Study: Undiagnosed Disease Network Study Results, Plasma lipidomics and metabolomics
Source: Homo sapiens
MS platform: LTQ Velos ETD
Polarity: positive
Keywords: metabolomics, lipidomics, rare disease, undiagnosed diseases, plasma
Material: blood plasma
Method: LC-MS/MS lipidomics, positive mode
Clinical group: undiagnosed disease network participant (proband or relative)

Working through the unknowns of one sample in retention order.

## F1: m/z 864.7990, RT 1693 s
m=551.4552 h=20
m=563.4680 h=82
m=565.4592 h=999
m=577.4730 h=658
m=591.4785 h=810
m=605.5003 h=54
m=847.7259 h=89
Ion formula C54H106NO6+; adduct and structure open. This scan alone may not settle the call. Some main peaks are unassigned, so the spectrum may be mixed.

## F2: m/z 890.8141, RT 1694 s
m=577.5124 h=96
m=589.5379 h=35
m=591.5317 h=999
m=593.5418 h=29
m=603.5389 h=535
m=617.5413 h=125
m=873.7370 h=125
Ion formula C56H108NO6+; adduct and structure open. This scan alone may not settle the call.

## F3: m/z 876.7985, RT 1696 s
m=551.5637 h=26
m=575.5107 h=106
m=577.5046 h=999 [C36H67NO4+•]
m=579.4977 h=135 [C36H67O5+]
m=603.5209 h=519 [C38H69NO4+•]
m=605.5025 h=29
m=859.6806 h=91
Ion formula C55H106NO6+; adduct and structure open. Likely class: Glycerolipids. This scan alone may not settle the call. Confidence 0.97.

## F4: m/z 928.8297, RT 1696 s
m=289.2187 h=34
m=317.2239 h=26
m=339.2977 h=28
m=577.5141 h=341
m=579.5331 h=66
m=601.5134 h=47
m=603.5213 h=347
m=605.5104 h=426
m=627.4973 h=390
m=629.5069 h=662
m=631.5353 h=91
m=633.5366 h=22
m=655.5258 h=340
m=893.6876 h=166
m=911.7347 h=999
Ion formula C59H110NO6+; adduct and structure open. This scan alone may not settle the call. Some main peaks are unassigned, so the spectrum may be mixed.

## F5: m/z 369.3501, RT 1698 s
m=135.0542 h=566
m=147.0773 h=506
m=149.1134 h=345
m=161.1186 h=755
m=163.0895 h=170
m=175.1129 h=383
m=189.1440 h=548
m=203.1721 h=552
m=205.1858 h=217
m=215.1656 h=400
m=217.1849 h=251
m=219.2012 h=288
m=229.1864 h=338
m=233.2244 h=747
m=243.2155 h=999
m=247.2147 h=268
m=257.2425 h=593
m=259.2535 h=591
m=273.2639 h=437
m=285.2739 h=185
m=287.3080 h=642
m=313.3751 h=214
Ion formula C27H45+; adduct and structure open. This scan alone may not settle the call. Some main peaks are unassigned, so the spectrum may be mixed.

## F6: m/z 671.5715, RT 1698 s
m=95.0852 h=20
m=109.1009 h=21
m=135.1165 h=26
m=147.1167 h=37 [C11H15+]
m=149.1324 h=23
m=161.1322 h=41 [C12H17+]
m=175.1480 h=26
m=303.2290 h=914 [C18H32NaO2+]
m=369.3512 h=154 [C27H45+]
m=671.5734 h=999 [C45H76NaO2+ (precursor)]
A weak lead: CE 18:2, C45H76O2, [M+Na]+. Confidence 0.58.

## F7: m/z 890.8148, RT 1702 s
m=577.4628 h=183
m=589.5375 h=104 [C35H73O6+]
m=591.4832 h=999 [C36H65NO5+•]
m=593.4997 h=60
m=603.4927 h=504
m=605.4813 h=79
m=617.4821 h=215
m=873.7506 h=114
Ion formula probably C56H108NO6+. Likely class: Glycerolipids. Confidence 0.86.

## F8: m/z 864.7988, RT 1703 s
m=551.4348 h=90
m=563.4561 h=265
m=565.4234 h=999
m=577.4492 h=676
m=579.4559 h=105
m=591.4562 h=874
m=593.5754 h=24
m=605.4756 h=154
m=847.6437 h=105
Ion formula C54H106NO6+; adduct and structure open. This scan alone may not settle the call. Some main peaks are unassigned, so the spectrum may be mixed.

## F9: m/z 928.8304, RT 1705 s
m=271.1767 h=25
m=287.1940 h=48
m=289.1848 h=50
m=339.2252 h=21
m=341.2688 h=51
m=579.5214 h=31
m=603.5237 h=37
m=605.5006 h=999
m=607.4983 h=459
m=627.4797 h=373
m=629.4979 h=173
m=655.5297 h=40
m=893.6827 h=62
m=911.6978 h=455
Ion formula C59H110NO6+; adduct and structure open.

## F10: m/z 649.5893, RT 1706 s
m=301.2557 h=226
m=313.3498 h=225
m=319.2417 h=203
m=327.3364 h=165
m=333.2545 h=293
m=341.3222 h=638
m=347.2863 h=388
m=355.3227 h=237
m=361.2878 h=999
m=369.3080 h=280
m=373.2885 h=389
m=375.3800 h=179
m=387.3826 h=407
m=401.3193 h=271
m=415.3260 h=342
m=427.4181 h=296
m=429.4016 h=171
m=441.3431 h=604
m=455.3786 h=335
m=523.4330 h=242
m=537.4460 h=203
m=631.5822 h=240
Ion formula probably C45H77O2+. This scan alone may not settle the call. Some main peaks are unassigned, so the spectrum may be mixed.

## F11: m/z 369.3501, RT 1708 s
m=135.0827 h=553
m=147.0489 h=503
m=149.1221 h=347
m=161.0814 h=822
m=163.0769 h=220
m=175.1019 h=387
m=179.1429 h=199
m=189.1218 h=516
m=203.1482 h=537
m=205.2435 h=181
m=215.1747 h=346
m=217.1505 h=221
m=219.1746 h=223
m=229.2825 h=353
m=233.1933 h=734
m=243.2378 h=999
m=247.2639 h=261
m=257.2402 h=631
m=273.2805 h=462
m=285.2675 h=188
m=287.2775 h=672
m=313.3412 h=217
Ion formula probably C27H45+. This scan alone may not settle the call. Some main peaks are unassigned, so the spectrum may be mixed.

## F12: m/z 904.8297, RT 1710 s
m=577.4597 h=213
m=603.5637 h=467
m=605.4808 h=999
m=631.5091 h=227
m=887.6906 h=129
Ion formula probably C57H110NO6+. Some main peaks are unassigned, so the spectrum may be mixed.

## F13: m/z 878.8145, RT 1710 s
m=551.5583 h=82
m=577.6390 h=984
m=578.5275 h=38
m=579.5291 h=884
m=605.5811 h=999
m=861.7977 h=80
Ion formula probably C55H108NO6+.

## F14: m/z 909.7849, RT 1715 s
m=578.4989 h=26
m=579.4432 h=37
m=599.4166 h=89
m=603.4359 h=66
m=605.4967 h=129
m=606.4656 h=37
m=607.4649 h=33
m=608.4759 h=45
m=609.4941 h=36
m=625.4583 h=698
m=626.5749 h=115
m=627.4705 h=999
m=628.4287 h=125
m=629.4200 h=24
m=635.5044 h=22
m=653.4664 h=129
Ion formula C57H106NaO6+; adduct and structure open. This scan alone may not settle the call. Some main peaks are unassigned, so the spectrum may be mixed.

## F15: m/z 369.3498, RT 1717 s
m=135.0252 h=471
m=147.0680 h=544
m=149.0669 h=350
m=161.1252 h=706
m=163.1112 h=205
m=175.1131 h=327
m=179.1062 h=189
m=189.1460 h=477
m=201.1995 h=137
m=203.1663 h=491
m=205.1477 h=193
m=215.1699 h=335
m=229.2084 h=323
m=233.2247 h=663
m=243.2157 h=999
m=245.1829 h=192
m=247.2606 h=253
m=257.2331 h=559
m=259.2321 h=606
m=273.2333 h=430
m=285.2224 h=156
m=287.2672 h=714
Ion formula C27H45+; adduct and structure open. This scan alone may not settle the call. Some main peaks are unassigned, so the spectrum may be mixed.

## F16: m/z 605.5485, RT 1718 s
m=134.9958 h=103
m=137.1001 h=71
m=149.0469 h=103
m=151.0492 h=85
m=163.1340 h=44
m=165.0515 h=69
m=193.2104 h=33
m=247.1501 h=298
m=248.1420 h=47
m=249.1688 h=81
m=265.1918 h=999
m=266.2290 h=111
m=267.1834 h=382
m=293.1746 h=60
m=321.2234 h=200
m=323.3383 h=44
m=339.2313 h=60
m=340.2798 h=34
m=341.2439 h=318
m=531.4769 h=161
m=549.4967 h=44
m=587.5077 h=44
Ion formula C39H73O4+; adduct and structure open. This scan alone may not settle the call.

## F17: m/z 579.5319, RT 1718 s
m=95.0853 h=301 [C7H11+]
m=96.0887 h=13
m=97.1009 h=121 [C7H13+]
m=109.1010 h=238 [C8H13+]
m=110.1044 h=8
m=111.1168 h=74 [C8H15+]
m=121.1012 h=18 [C9H13+]
m=123.1167 h=132 [C9H15+]
m=125.1324 h=22 [C9H17+]
m=135.1167 h=16 [C10H15+]
m=137.1325 h=66 [C10H17+]
m=151.1481 h=32 [C11H19+]
m=165.1638 h=20 [C12H21+]
m=179.1801 h=12
m=221.2263 h=25 [C16H29+]
m=239.2369 h=113 [C16H31O+]
m=240.2408 h=9
m=249.2578 h=14 [C18H33+]
m=265.2529 h=12
m=266.2559 h=13
m=267.2682 h=68 [C18H35O+]
m=579.5341 h=999 [C37H71O4+ (precursor)]
Ion formula probably C37H71O4+.

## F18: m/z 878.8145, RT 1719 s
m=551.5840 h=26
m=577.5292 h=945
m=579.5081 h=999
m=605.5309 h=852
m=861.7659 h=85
Ion formula C55H108NO6+; adduct and structure open. This scan alone may not settle the call. Some main peaks are unassigned, so the spectrum may be mixed.

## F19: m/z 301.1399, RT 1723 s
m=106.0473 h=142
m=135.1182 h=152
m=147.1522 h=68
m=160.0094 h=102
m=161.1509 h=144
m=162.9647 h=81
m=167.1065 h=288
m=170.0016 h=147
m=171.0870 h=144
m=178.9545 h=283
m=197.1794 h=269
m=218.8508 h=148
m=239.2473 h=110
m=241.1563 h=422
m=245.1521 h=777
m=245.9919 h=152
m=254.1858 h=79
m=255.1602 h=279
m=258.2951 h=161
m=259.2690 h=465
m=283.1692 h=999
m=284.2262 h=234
Ion formula C16H22NaO4+; adduct and structure open. This scan alone may not settle the call.

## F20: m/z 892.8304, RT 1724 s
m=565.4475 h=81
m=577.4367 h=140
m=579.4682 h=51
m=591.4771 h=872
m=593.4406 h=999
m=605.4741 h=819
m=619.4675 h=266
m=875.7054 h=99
Ion formula probably C56H110NO6+. This scan alone may not settle the call. Some main peaks are unassigned, so the spectrum may be mixed.

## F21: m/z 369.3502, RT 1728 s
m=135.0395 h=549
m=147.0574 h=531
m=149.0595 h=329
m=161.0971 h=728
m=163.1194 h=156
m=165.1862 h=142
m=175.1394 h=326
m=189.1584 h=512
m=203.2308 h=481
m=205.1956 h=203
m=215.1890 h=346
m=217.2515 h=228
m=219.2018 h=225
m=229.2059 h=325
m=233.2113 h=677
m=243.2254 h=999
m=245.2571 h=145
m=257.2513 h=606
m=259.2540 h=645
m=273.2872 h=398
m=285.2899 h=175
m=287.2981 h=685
Ion formula probably C27H45+. This scan alone may not settle the call. Some main peaks are unassigned, so the spectrum may be mixed.

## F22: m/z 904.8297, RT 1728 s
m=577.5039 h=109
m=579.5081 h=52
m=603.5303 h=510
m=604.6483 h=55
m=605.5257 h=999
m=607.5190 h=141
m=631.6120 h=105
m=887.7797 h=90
Ion formula probably C57H110NO6+. This scan alone may not settle the call. Some main peaks are unassigned, so the spectrum may be mixed.
